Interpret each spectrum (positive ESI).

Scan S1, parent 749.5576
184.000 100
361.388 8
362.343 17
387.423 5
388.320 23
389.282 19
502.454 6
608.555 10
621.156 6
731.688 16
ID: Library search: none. Ranked ion formulas (unconfirmed): C43H78N2O6P+ (65% of fragment height). Eluted at 53.0 min.

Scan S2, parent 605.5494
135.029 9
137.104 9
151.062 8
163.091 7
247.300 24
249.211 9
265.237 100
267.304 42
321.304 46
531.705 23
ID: Best ion formula, uncertain: C39H73O4+. Much of the strong signal is not assigned to this ion. Eluted at 52.8 min.

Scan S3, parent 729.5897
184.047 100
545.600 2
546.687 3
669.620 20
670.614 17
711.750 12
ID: Best ion formula, uncertain: C41H82N2O6P+. This ion alone may not settle the call. Eluted at 51.7 min.

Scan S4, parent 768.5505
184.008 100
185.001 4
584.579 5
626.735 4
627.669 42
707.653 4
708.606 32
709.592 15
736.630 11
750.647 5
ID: Best ion formula, uncertain: C43H79NO8P+. This scan alone may not settle the call. Eluted at 51.7 min.

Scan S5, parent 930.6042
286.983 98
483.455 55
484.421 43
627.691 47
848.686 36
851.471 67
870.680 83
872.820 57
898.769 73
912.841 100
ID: Best ion formula, uncertain: C49H89NO13P+. Much of the strong signal is not assigned to this ion. Eluted at 49.7 min.

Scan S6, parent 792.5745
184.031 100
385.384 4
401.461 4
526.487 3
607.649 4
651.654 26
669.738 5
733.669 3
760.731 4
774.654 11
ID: Best ion formula, uncertain: C42H83NO10P+. Eluted at 49.9 min.
Peak formulas, by exact mass: 385.384 = C28H49+

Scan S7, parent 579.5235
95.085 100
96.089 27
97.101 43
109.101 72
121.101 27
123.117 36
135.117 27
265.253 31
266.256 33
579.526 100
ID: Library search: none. Formula: undetermined. Low-mass fragments fit 135.117 C10H15+, 123.117 C9H15+, 121.101 C9H13+, 109.101 C8H13+, 97.101 C7H13+, 95.085 C7H11+. Eluted at 48.6 min.

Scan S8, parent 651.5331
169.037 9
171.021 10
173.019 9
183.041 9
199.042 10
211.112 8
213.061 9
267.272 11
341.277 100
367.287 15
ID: The ion is C43H71O4+. This scan alone may not settle the call. Much of the strong signal is not assigned to this ion. Eluted at 50.2 min.

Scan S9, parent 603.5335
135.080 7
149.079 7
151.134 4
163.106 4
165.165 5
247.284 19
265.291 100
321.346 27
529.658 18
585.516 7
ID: The ion is C39H71O4+. This scan alone may not settle the call. Eluted at 48.2 min.

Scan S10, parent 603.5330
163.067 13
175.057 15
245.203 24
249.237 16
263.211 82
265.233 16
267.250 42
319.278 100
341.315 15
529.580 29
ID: The ion is C39H71O4+. This scan alone may not settle the call. Much of the strong signal is not assigned to this ion. Eluted at 50.3 min.

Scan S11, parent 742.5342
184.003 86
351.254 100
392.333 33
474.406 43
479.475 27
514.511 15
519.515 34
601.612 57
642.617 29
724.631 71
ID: Best ion formula, uncertain: C41H77NO8P+. Eluted at 47.9 min.
Peak formulas, by exact mass: 351.254 = C21H35O4+; 392.333 = C28H42N+; 474.406 = C27H57NO3P+; 519.515 = C35H67O2+

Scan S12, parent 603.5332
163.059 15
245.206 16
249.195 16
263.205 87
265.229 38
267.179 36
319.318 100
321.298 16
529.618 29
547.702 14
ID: Best ion formula, uncertain: C39H71O4+. Much of the strong signal is not assigned to this ion. Eluted at 49.2 min.

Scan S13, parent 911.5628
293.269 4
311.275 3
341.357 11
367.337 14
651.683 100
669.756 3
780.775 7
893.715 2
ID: The ion is C49H84O13P+. This scan alone may not settle the call. Much of the strong signal is not assigned to this ion. Eluted at 48.3 min.

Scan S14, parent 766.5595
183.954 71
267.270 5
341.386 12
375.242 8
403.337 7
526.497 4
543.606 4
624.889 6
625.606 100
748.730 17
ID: Best ion formula, uncertain: C40H81NO10P+. This scan alone may not settle the call. Eluted at 48.4 min.

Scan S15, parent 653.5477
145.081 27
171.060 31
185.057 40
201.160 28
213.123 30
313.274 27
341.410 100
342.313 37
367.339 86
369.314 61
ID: The ion is C43H73O4+. This scan alone may not settle the call. Much of the strong signal is not assigned to this ion. Eluted at 49.3 min.

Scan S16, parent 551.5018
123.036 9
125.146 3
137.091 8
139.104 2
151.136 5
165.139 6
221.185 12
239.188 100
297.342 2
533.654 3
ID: The ion is C35H67O4+. This scan alone may not settle the call. Much of the strong signal is not assigned to this ion. Eluted at 48.1 min.

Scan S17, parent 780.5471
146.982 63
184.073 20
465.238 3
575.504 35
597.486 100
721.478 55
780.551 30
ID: Ion C42H80NNaO8P+, likely [M+Na]+ of C42H80NO8P; structure open. Class: Glycerophospholipids. Eluted at 53.1 min.
Peak formulas, by exact mass: 146.982 = C2H5NaO4P+; 721.478 = C39H71NaO8P+ (loss of C3H9N); 780.551 = C42H80NNaO8P+ precursor

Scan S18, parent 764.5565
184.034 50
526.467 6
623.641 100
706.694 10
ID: Best ion formula, uncertain: C44H79NO7P+. Much of the strong signal is not assigned to this ion. Eluted at 52.0 min.

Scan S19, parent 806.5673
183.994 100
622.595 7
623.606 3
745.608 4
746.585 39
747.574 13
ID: Ion C46H81NO8P+, likely [M+H]+ of C46H80NO8P; structure open. Eluted at 51.8 min.
Peak formulas, by exact mass: 622.595 = C43H76NO+

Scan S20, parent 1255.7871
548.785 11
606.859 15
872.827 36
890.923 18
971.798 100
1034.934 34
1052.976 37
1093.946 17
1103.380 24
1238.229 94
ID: Best ion formula, uncertain: C62H115N2O23+. This ion alone may not settle the call. Much of the strong signal is not assigned to this ion. Eluted at 52.0 min.

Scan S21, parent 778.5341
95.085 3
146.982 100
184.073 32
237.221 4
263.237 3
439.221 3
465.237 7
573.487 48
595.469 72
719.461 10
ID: Best ion formula, uncertain: C42H78NNaO8P+. Class: Glycerophospholipids. Eluted at 50.1 min.
Peak formulas, by exact mass: 146.982 = C2H5NaO4P+; 465.237 = C23H39NaO6P+; 719.461 = C39H69NaO8P+ (loss of C3H9N)

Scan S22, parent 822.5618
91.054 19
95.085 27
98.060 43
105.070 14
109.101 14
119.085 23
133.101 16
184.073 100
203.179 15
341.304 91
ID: Probably PS O-40:6, C46H80NO9P, as [M+H]+. Eluted at 49.2 min.
Peak formulas, by exact mass: 91.054 = C7H7+; 95.085 = C7H11+; 98.060 = C5H8NO+; 105.070 = C8H9+; 109.101 = C8H13+; 119.085 = C9H11+; 133.101 = C10H13+; 184.073 = C5H15NO4P+; 203.179 = C15H23+; 341.304 = C21H41O3+

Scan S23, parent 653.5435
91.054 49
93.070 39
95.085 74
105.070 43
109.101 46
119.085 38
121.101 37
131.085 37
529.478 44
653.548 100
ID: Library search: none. Formula: undetermined. Low-mass fragments fit 131.085 C10H11+, 121.101 C9H13+, 119.085 C9H11+, 109.101 C8H13+, 105.070 C8H9+, 95.085 C7H11+, 93.070 C7H9+, 91.054 C7H7+. Eluted at 48.3 min.

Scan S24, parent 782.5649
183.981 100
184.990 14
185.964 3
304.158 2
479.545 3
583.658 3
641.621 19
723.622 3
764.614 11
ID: Best ion formula, uncertain: C44H81NO8P+. Much of the strong signal is not assigned to this ion. Eluted at 48.3 min.

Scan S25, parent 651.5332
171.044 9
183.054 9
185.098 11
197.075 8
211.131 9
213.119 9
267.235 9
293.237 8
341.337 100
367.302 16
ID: The ion is C43H71O4+. This scan alone may not settle the call. Much of the strong signal is not assigned to this ion. Eluted at 48.1 min.

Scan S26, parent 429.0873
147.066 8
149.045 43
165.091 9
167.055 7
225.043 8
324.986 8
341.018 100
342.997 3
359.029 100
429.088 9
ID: Likely siloxane background ion. Eluted at 50.0 min.

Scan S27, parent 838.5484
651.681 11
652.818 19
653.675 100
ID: Best ion formula, uncertain: C46H79NO10P+. The selected precursor is its M+2 isotope peak. Eluted at 49.1 min.

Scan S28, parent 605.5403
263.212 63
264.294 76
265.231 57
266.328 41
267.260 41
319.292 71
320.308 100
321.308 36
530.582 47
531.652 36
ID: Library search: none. Formula: undetermined. Eluted at 49.5 min.

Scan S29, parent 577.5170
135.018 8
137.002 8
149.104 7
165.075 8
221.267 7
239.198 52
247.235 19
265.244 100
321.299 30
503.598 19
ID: The ion is C37H69O4+. This scan alone may not settle the call. Much of the strong signal is not assigned to this ion. Eluted at 49.3 min.

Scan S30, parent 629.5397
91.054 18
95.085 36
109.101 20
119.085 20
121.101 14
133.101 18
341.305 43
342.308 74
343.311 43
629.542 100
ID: Best ion formula, uncertain: C41H71O4+. The selected precursor is its M+2 isotope peak. Eluted at 48.8 min.

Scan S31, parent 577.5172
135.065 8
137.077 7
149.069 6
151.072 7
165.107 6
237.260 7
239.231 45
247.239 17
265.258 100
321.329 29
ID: The ion is C37H69O4+. This scan alone may not settle the call. Much of the strong signal is not assigned to this ion. Eluted at 48.3 min.

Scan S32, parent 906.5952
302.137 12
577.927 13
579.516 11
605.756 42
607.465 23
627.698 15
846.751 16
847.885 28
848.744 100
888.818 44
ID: Best ion formula, uncertain: C47H87NO13P+. The selected precursor is its M+2 isotope peak. Eluted at 48.8 min.

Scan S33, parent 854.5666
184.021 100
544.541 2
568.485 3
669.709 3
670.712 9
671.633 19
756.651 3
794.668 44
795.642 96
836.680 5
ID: Best ion formula, uncertain: C50H81NO8P+. Much of the strong signal is not assigned to this ion. Eluted at 49.9 min.

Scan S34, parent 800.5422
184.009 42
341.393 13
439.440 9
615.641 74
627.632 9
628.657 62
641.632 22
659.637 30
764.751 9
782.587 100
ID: Best ion formula, uncertain: C43H79NO10P+. Much of the strong signal is not assigned to this ion. Eluted at 50.0 min.

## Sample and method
Source: Papio anubis
Acquired on: LTQ Orbitrap Velos (Thermo Scientific)
Preparation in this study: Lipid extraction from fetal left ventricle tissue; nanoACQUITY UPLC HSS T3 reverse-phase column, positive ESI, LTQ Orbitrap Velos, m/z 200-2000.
Material: fetal cardiac tissue
Study: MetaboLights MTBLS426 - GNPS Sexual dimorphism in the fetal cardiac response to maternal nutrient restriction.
